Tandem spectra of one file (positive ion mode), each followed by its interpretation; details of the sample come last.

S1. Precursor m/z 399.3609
399.3610   100% C28H47O+ precursor, 397.4211   2%, 397.3829   3%, 397.3479   2%, 381.3539   5%, 286.2586   1%, 255.2095   1% C19H27+, 199.0688   1%, 187.1475   1% C14H19+, 185.1309   1%, 177.1242   1%, 163.1076   1%, 159.1153   3%, 157.1004   1% C12H13+, 149.1315   2% C11H17+, 135.1136   1%, 133.1008   1% C10H13+, 123.0796   5% C8H11O+, 119.0854   2% C9H11+, 117.0701   1% C9H9+, 110.0674   1%, 109.1017   1% C8H13+, 109.0639   21% C7H9O+, 107.0885   1%, 97.0646   18% C6H9O+, 95.0851   3% C7H11+, 93.0679   1%, 91.0541   1% C7H7+, 81.0696   3% C6H9+
Call: Likely formula C28H46O ([M+H]+, ion C28H47O+). Observed at 8.8 min.
Candidates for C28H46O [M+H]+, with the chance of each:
- campest-4-en-3-one, CC(C)C(C)CCC(C)C1CCC2C3CCC4=CC(=O)CCC4(C)C3CCC12C 0.30
- CCC(C)CCCC(C)C1CCC2C3CCC4=CC(=O)CCC4(C)C3CCC12C 0.07
- CCC(CCCC1CCC2C3CCC4=CC(=O)CCC4(C)C3CCC12C)C(C)C 0.04
- CC(C)CCCC(C)C1CCC2C3C(C)CC4=CC(=O)CCC4(C)C3CCC12C 0.03
- other 0.56

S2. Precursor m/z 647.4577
647.4605   100% C42H64O3P+ precursor, 591.4038   2%, 479.2724   1%, 442.2999   2%, 441.2924   10%, 423.2059   2% C26H32O3P+, 404.2526   1%, 403.2372   3% C24H36O3P+, 385.2330   2%, 367.1446   1% C22H24O3P+, 348.1785   5%, 347.1768   21%, 345.1627   1%, 329.1673   2%, 292.1187   3%, 291.1127   23% C16H20O3P+, 273.1040   1%, 236.0565   2%, 235.0497   12%, 189.1630   6% C14H21+, 161.1346   1%, 159.0210   2% C6H8O3P+, 148.1201   3%, 147.1169   16% C11H15+, 133.1015   1% C10H13+, 119.0858   1% C9H11+, 117.0710   1%
Call: [M+H]+ of C42H63O3P; best candidate, uncertain: Irgafos 168, CC(C)(C)c1ccc(OP(Oc2ccc(C(C)(C)C)cc2C(C)(C)C)Oc2ccc(C(C)(C)C)cc2C(C)(C)C)c(C(C)(C)C)c1. Class: Benzene and substituted derivatives. Observed at 8.9 min.
Candidates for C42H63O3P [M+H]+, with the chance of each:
- Irgafos 168, CC(C)(C)c1ccc(OP(Oc2ccc(C(C)(C)C)cc2C(C)(C)C)Oc2ccc(C(C)(C)C)cc2C(C)(C)C)c(C(C)(C)C)c1 0.68
- tris[2-tert-butyl-4-(2-methylpropyl)phenyl] phosphite, CC(C)Cc1ccc(OP(Oc2ccc(CC(C)C)cc2C(C)(C)C)Oc2ccc(CC(C)C)cc2C(C)(C)C)c(C(C)(C)C)c1 0.03
- other 0.29

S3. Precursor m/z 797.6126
797.6104   100% C44H86NaO10+ precursor, 794.6605   1%, 793.6597   1%, 311.2928   1% C20H39O2+, 309.2770   1%, 284.2646   2%, 283.2628   2% C18H35O2+, 256.2343   1%, 255.2320   3% C16H31O2+, 227.1998   1% C14H27O2+
Call: Likely formula C44H86O10 ([M+Na]+, ion C44H86NaO10+). This ion alone may not settle the call. Observed at 8.9 min.

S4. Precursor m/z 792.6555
792.6572   65% C44H90NO10+ precursor, 312.2981   18%, 311.2941   82% C20H39O2+, 284.2651   11%, 283.2632   60% C18H35O2+, 256.2350   7%, 255.2313   56% C16H31O2+, 228.2030   13%, 227.1998   100% C14H27O2+
Call: [M+NH4]+ of C44H86O10; a weak lead is CCCCCCCCCCCCCCCCCC(=O)OCCOCCOCCOCCOCCOCCOCCOC(=O)CCCCCCCCCCC or something close to it. Observed at 9.0 min.
Candidates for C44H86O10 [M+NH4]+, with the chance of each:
- CCCCCCCCCCCCCCCCCC(=O)OCCOCCOCCOCCOCCOCCOCCOC(=O)CCCCCCCCCCC 0.58
- other 0.42

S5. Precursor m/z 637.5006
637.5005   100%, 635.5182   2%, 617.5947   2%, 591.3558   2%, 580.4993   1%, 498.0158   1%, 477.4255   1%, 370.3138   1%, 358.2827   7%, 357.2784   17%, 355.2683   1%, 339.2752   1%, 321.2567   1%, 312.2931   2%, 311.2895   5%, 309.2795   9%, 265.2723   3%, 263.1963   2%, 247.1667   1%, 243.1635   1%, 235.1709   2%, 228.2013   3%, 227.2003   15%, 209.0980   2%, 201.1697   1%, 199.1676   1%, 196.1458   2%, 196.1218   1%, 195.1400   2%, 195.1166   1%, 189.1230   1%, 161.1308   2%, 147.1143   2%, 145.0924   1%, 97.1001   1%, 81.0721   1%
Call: Unassigned. Observed at 9.0 min.

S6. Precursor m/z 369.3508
369.3505   100% C27H45+ precursor, 367.3582   4%, 287.2722   4% C21H35+ (loss of C6H10), 260.2283   3%, 247.2442   3%, 243.2045   5%, 235.2405   5% C17H31+, 233.2228   4%, 231.2108   3% C17H27+, 215.1786   13% C16H23+, 207.1993   4%, 205.1959   4%, 201.1631   3% C15H21+, 193.1893   7%, 179.1792   4% C13H23+, 175.1467   21% C13H19+, 162.1376   5%, 161.1329   28% C12H17+, 159.1199   3%, 151.1542   4%, 149.1322   4% C11H17+, 147.1183   29%, 137.1329   4% C10H17+, 135.1172   13% C10H15+, 133.0995   8%, 125.1303   3%, 123.1192   5%, 121.0988   4%, 111.1109   3%, 109.1009   19% C8H13+, 107.0881   3%, 105.0692   4% C8H9+, 95.0827   6%, 93.0694   8% C7H9+, 83.0839   8%, 81.0712   4%
Call: Ion formula C27H45+; adduct and structure open. This scan alone may not settle the call. Observed at 9.1 min.

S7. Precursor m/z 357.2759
357.2752   100% C22H38NaO2+ precursor, 275.1964   18% C16H28NaO2+ (loss of C6H10), 235.1617   6%, 229.1456   5%, 227.1794   9%, 209.1583   11%, 207.1383   18% C13H19O2+, 206.9018   9%, 203.1393   7% C12H20NaO+, 201.1609   11%, 181.0996   12%, 179.0846   14%, 175.1447   9%, 171.1199   13%, 168.1111   10%, 161.1287   10%, 154.0944   7%, 147.1135   21%, 137.1291   7%, 135.1186   18%, 109.0971   4%, 95.0848   7% C7H11+, 79.0464   9%
Call: Best ion formula, uncertain: C22H38NaO2+. Observed at 9.2 min.

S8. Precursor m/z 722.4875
685.4338   8%, 665.4565   11%, 664.4539   45%, 663.4510   100% C42H64O4P+ (loss of C2H5NO), 608.3904   8%, 607.3894   26% C38H56O4P+, 551.3250   11% C34H48O4P+, 496.2699   12%, 495.2646   45% C30H40O4P+, 440.2058   6%, 439.2025   23% C26H32O4P+, 383.1382   10% C22H24O4P+, 327.0762   14% C18H16O4P+, 251.0450   4% C12H12O4P+
Call: Best ion formula, uncertain: C44H69NO5P+. Observed at 9.2 min.

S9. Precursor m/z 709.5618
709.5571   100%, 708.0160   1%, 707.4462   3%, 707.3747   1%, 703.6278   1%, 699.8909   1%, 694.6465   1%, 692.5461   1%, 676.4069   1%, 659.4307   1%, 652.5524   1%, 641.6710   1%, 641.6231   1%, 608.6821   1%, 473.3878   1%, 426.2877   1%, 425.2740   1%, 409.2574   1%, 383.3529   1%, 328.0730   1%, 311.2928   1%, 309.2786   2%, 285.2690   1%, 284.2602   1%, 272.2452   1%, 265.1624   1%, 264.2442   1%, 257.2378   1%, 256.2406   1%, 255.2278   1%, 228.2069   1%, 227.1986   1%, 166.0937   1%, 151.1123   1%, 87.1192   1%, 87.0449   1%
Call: Best ion formula, uncertain: C42H77O8+. This scan alone may not settle the call. Observed at 9.3 min.

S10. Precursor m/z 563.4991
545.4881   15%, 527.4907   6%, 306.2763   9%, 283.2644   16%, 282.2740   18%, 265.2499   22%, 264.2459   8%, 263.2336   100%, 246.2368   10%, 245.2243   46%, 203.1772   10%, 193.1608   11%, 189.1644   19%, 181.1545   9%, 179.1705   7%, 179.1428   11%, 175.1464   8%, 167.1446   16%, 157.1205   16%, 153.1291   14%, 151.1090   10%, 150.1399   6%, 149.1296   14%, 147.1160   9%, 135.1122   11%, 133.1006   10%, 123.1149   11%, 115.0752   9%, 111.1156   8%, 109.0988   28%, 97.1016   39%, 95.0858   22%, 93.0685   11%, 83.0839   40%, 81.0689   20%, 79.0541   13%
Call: Losses from the precursor: H2O to 545.4881. Fragments with one fitting formula: 147.1160 C11H15+, 135.1122 C5H15N2O2+, 133.1006 C10H13+, 115.0752 C6H11O2+, 97.1016 C7H13+, 95.0858 C7H11+, 81.0689 C6H9+, 79.0541 C6H7+. Observed at 9.3 min.

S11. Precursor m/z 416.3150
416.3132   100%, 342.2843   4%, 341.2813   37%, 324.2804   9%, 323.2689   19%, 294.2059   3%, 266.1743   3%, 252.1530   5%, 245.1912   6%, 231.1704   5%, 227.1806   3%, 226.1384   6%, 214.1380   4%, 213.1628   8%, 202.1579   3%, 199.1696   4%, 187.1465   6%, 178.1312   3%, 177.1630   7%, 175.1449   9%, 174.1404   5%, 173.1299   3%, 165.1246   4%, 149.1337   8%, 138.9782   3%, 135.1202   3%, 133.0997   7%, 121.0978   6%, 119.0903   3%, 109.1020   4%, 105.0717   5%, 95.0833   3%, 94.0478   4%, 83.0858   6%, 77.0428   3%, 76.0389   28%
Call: Ion formula C26H42NO3+; adduct and structure open. Observed at 9.3 min.

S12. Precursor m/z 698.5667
417.3175   25%, 416.3143   100% C26H42NO3+, 342.2835   5%, 341.2827   18% C24H37O+, 323.2688   8%, 149.1326   6% C11H17+, 76.0394   4% C2H6NO2+
Call: [M+H]+ of C44H75NO5; a weak lead is CCCCCCCCC=CCCCCCCCC(=O)OC1CCC2(C)C(CCC3C2CCC2(C)C(C(C)CCC(=O)NCC(=O)O)CCC32)C1 or something close to it. Class: Steroids and steroid derivatives. Observed at 9.3 min.
Candidates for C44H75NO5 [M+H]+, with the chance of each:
- CCCCCCCCC=CCCCCCCCC(=O)OC1CCC2(C)C(CCC3C2CCC2(C)C(C(C)CCC(=O)NCC(=O)O)CCC32)C1 0.64
- other 0.36

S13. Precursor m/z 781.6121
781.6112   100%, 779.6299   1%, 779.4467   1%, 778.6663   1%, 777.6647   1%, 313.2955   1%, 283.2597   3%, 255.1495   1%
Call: Best ion formula, uncertain: C44H86NaO9+. This scan alone may not settle the call. Observed at 9.6 min.

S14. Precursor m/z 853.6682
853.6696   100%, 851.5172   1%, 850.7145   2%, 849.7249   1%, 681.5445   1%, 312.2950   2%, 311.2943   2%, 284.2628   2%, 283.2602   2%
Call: Best ion formula, uncertain: C48H94NaO10+. This ion alone may not settle the call. Observed at 9.9 min.

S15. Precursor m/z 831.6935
312.2979   20%, 311.2944   100% C20H39O2+, 284.2659   19%, 283.2628   97% C18H35O2+
Call: Best ion formula, uncertain: C48H95O10+. This ion alone may not settle the call. Observed at 10.0 min.

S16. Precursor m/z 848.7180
848.7186   37% C48H98NO10+ precursor, 312.2984   15%, 311.2946   94% C20H39O2+, 284.2654   14%, 283.2635   100% C18H35O2+
Call: [M+NH4]+ of C48H94O10; a weak lead is CCCCCCCCCCCCCCCCCC(=O)OCCOCCOCCOCCOCCOCCOCCOC(=O)CCCCCCCCCCCCCCC or something close to it. Observed at 10.0 min.
Candidates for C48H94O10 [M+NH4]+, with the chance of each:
- CCCCCCCCCCCCCCCCCC(=O)OCCOCCOCCOCCOCCOCCOCCOC(=O)CCCCCCCCCCCCCCC 0.44
- other 0.56

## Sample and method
Organism: Homo sapiens
MS platform: maXis
Preparation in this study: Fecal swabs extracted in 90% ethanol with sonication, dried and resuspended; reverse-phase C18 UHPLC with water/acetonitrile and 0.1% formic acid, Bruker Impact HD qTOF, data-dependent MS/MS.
Extract: 90% ethanol
Material: feces (swab extract)
Title: AMG 500 09202016
